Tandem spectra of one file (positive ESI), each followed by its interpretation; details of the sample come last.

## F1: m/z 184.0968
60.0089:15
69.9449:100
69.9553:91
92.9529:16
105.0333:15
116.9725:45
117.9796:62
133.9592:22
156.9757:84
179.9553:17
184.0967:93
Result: Best ion formula, uncertain: C9H14NO3+. Some main peaks are unassigned, so the spectrum may be mixed.

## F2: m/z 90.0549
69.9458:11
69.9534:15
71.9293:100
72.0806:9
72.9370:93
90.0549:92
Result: Best ion formula, uncertain: C3H8NO2+. Some main peaks are unassigned, so the spectrum may be mixed.

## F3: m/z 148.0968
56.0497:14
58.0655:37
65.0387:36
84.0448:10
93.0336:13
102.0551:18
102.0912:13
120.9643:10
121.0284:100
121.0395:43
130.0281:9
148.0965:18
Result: Composition C6H14NO3+; not identified further. Some main peaks are unassigned, so the spectrum may be mixed.

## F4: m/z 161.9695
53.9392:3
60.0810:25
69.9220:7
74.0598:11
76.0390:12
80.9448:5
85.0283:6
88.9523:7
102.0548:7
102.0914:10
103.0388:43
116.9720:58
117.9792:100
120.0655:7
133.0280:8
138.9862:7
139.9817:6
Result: Likely inorganic or metal-containing ion. Estimated probability 0.80.

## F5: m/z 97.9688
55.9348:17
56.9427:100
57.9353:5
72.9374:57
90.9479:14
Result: Likely inorganic or metal-containing ion. Estimated probability 0.80.

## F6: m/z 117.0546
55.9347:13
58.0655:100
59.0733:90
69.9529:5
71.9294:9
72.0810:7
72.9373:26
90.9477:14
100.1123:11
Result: Best ion formula, uncertain: C5H9O3+. Some main peaks are unassigned, so the spectrum may be mixed.

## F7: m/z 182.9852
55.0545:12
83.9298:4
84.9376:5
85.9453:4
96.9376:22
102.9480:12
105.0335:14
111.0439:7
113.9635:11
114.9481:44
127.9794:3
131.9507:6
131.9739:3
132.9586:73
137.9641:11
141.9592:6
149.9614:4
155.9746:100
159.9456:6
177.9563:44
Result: Likely inorganic or metal-containing ion. Estimated probability 0.80.

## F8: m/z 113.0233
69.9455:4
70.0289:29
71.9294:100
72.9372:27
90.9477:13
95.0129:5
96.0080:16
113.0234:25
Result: Best ion formula, uncertain: C5H5O3+. This spectrum alone may not be enough to confirm it. Some main peaks are unassigned, so the spectrum may be mixed.

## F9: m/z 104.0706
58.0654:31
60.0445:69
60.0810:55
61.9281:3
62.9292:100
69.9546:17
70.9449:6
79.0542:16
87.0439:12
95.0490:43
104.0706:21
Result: Likely formula C4H9NO2 ([M+H]+, ion C4H10NO2+).

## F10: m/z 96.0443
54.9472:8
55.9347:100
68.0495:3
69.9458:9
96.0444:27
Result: Best ion formula, uncertain: C5H6NO+. Some main peaks are unassigned, so the spectrum may be mixed.

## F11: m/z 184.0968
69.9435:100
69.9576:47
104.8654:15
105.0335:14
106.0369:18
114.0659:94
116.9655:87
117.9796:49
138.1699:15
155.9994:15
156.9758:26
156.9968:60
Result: Best ion formula, uncertain: C9H14NO3+. Some main peaks are unassigned, so the spectrum may be mixed.

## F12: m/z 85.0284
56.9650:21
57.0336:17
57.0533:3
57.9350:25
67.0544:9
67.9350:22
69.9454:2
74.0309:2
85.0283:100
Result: Composition C4H5O2+; not identified further.

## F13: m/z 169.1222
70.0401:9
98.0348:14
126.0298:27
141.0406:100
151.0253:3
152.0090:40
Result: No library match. No formula scored well. Small ions: 98.0348 C3H4N3O+.

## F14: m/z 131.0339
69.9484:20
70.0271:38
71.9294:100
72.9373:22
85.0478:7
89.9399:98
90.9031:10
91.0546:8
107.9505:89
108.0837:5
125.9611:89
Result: Best ion formula, uncertain: C5H7O4+. Some main peaks are unassigned, so the spectrum may be mixed.

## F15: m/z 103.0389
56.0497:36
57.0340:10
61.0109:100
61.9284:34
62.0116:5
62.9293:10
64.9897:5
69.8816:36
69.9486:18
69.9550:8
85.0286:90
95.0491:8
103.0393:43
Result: Likely formula C4H6O3 ([M+H]+, ion C4H7O3+). Some main peaks are unassigned, so the spectrum may be mixed.
